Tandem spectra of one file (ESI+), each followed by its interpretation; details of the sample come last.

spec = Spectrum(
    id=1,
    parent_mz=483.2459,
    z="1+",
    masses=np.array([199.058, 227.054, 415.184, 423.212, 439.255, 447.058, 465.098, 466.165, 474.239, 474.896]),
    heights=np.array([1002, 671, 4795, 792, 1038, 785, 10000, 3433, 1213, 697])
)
Precursor loses CO2 to 439.255, C5H8 to 415.184. Observed at 165 s.

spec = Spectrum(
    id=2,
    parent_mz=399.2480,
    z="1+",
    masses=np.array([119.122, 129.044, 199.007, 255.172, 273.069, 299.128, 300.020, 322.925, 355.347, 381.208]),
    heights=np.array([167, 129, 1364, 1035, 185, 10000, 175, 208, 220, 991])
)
The ion is C18H40O7P+. This scan alone may not settle the call. Some main peaks are unassigned, so the spectrum may be mixed. Observed at 233 s.

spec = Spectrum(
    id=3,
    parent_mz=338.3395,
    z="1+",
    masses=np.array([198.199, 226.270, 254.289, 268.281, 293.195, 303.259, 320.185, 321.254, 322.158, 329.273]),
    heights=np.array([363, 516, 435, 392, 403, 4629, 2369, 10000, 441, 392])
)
The ion is C22H44NO+. This scan alone may not settle the call. Some main peaks are unassigned, so the spectrum may be mixed. Observed at 262 s.

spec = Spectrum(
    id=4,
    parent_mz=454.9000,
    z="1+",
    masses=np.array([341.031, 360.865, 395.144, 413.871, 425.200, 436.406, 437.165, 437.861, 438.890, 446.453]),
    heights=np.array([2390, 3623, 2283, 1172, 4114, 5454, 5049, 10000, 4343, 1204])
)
Reads as inorganic or metal-containing ion. This scan alone may not settle the call. Observed at 368 s.

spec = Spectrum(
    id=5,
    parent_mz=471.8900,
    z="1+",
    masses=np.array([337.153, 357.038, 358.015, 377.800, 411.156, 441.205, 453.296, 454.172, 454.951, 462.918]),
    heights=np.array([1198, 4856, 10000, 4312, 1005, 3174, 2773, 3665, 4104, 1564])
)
Reads as inorganic or metal-containing ion. This scan alone may not settle the call. Observed at 400 s.

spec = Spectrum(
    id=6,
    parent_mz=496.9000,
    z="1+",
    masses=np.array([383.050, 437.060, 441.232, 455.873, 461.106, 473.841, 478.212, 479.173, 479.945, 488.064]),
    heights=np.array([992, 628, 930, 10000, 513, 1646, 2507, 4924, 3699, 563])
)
Reads as inorganic or metal-containing ion. This scan alone may not settle the call. Observed at 412 s.

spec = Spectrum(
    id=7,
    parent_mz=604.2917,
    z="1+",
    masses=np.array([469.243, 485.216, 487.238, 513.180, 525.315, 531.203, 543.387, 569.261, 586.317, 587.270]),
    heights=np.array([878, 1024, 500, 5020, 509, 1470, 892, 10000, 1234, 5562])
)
Tentative composition C28H46NO13+. Observed at 533 s.

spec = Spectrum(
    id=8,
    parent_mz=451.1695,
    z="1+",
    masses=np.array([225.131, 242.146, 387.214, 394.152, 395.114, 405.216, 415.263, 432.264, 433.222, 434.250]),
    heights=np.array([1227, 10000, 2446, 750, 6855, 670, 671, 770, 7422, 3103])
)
Tentative composition C24H28NaO7+. Another ion of the same compound would help confirm this. Some main peaks are unassigned, so the spectrum may be mixed. Observed at 552 s.

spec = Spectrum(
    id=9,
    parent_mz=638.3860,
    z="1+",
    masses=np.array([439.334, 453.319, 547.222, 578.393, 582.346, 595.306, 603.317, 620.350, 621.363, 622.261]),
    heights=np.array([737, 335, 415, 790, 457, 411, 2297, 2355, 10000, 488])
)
Unassigned. Observed at 577 s.

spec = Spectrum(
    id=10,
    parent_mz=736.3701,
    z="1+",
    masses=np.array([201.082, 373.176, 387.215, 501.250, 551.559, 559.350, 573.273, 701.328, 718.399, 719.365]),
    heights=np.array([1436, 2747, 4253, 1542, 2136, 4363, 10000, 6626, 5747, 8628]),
    ann=["", "C25H25O3+", "C23H31O5+", "C21H41O13+", "", "", "C24H45O15+", "", "", "C34H57NO15+•"]
)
Tentative composition C34H58NO16+. Observed at 579 s.

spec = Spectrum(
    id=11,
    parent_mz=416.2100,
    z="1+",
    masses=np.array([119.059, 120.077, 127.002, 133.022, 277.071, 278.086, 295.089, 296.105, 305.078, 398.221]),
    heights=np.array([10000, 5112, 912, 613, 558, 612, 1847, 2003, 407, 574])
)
Low-mass fragments fit 127.002 C5H3O4+, 119.059 C7H7N2+. Observed at 592 s.

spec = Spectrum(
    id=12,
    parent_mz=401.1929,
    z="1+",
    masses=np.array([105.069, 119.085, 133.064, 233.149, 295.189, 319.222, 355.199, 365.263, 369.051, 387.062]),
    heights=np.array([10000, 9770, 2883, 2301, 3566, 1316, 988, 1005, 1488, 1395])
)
Low-mass fragments fit 119.085 C9H11+, 105.069 C8H9+. Observed at 610 s.

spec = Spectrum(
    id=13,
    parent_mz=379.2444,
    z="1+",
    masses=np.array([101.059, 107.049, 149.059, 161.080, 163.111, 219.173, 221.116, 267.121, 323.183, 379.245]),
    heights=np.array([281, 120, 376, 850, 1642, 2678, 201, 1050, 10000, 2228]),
    ann=["", "", "", "C7H13O4+", "C11H15O+", "C15H23O+", "", "C14H19O5+", "C18H27O5+ (C4H8 lost)", "C22H35O5+ precursor"]
)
Tentative composition C22H35O5+. Observed at 643 s.
Chance of each structure for C22H36O6 [M+H-H2O]+: 0.30 CC(C)(C)c1cc(CCC(=O)OCC(CO)(CO)CO)cc(C(C)(C)C)c1O; 0.70 other

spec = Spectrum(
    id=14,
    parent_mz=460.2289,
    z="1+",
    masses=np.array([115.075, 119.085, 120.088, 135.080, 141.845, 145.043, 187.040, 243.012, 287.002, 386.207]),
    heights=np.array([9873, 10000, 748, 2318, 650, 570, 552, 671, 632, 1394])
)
Low-mass fragments fit 135.080 C9H11O+, 119.085 C9H11+. Observed at 675 s.

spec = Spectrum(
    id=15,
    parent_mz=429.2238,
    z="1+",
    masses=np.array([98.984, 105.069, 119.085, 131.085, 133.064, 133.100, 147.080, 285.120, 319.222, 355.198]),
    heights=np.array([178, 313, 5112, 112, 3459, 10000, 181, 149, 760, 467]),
    ann=["", "", "C9H11+", "", "C9H9O+", "C10H13+", "", "", "", ""]
)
Tentative composition C25H33O6+. Observed at 692 s.

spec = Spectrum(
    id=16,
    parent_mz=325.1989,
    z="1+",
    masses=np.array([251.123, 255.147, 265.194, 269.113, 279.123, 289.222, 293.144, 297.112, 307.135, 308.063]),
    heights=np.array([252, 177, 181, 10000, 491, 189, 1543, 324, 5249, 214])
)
Tentative composition C18H29O5+. Another ion of the same compound would help confirm this. Some main peaks are unassigned, so the spectrum may be mixed. Observed at 725 s.

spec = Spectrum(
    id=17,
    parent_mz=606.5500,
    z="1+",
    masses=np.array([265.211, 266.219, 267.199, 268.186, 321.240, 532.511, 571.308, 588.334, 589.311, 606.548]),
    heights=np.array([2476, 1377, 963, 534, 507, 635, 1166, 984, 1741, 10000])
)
Tentative composition C39H73O4+. The selected precursor is its M+1 isotope peak. Observed at 733 s.

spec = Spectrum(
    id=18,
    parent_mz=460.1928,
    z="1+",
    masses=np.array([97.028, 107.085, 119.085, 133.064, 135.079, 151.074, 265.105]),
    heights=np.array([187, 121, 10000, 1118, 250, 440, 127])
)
Candidate ion formulas, none certain: C24H30NO8+ (score 0.81, explains 100%). The first would be C24H26O8 as [M+NH4]+. If C24H30NO8+: main product ions: 151.074 C9H11O2+, 133.064 C9H9O+, 119.085 C9H11+. Observed at 745 s.

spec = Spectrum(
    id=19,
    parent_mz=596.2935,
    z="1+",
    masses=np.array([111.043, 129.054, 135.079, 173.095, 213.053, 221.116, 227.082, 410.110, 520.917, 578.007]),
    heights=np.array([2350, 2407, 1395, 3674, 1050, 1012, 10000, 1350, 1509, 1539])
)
Candidate ion formulas, none certain: C30H47NO9P+ (score 0.13, explains 82%). Observed at 788 s.

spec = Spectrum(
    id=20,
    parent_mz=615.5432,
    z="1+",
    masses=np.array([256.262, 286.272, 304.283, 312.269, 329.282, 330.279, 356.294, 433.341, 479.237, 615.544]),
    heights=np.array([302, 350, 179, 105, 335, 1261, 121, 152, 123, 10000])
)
Candidate ion formulas, none certain: C39H71N2O3+ (score 0.37, explains 77%). Observed at 798 s.

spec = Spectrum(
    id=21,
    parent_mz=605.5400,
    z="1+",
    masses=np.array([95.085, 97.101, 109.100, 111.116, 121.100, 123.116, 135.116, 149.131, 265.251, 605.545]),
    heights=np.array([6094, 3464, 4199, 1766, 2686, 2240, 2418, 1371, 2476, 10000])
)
Low-mass fragments fit 149.131 C11H17+, 135.116 C10H15+, 123.116 C9H15+, 121.100 C9H13+, 111.116 C8H15+, 109.100 C8H13+, 97.101 C7H13+, 95.085 C7H11+. Candidate ion formulas, none certain: C34H73N2O6+ (score 0.15, explains 98%). Observed at 802 s.

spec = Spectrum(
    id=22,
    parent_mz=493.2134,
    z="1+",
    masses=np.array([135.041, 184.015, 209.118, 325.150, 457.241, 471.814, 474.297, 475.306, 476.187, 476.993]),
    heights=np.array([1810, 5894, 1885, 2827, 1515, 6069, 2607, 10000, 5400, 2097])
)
Precursor loses NH3 to 476.187. Observed at 809 s.

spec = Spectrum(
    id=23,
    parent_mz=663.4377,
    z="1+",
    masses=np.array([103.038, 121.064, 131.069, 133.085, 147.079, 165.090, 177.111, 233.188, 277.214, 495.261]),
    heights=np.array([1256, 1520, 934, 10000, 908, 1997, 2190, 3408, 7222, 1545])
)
Low-mass fragments fit 103.038 C4H7O3+. Candidate ion formulas, none certain: C33H63N2O11+ (score 0.11, explains 95%). Observed at 813 s.

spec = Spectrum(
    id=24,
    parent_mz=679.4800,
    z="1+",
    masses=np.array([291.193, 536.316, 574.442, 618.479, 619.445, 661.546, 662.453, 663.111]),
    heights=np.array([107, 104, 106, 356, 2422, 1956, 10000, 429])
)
Precursor loses NH3 to 662.453. Candidate ion formulas, none certain: C33H67N4O10+ (score 0.40, explains 75%). Observed at 873 s.

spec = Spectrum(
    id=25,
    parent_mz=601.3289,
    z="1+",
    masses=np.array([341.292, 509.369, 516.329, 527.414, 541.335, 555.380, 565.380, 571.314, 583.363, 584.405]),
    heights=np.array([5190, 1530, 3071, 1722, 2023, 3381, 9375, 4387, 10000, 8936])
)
Tentative composition C27H54O12P+. This scan alone may not settle the call. Some main peaks are unassigned, so the spectrum may be mixed. Observed at 879 s.

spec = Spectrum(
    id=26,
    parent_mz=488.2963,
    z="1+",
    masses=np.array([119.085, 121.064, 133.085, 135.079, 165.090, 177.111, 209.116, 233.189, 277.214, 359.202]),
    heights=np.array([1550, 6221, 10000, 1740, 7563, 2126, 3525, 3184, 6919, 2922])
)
Low-mass fragments fit 119.085 C9H11+. Candidate ion formulas, none certain: C21H47NO9P+ (score 0.34, explains 90%). Observed at 896 s.

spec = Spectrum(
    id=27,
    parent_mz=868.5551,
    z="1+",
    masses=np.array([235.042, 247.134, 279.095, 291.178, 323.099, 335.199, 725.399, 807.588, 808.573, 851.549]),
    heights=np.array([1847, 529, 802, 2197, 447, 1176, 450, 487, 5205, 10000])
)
The ion is C43H82NO16+. This scan alone may not settle the call. Observed at 901 s.

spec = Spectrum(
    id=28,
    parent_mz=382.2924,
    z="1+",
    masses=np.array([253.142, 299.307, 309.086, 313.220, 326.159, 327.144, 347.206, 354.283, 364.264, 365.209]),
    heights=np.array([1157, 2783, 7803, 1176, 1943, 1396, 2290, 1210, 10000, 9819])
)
Tentative composition C22H40NO4+. Some main peaks are unassigned, so the spectrum may be mixed. Observed at 903 s.

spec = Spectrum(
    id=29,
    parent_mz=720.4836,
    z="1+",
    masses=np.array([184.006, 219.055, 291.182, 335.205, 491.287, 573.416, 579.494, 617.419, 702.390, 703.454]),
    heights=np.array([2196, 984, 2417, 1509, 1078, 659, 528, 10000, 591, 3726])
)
Unassigned. Observed at 934 s.

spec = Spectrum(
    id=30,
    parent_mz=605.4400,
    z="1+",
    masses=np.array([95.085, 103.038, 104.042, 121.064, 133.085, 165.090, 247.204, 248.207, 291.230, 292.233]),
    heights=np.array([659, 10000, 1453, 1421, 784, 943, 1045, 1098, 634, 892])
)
Low-mass fragments fit 103.038 C4H7O3+, 95.085 C7H11+. Observed at 976 s.

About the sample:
Species: Homo sapiens
Acquired on: LTQ Orbitrap Velos
Preparation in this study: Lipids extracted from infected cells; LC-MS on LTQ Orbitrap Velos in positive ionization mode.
Treatment: icSARS-CoV infection
Method: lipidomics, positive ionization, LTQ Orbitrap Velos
Strain: 2B4
Material: cells
Time: 0 h post-infection
Dose: MOI 5
Dataset: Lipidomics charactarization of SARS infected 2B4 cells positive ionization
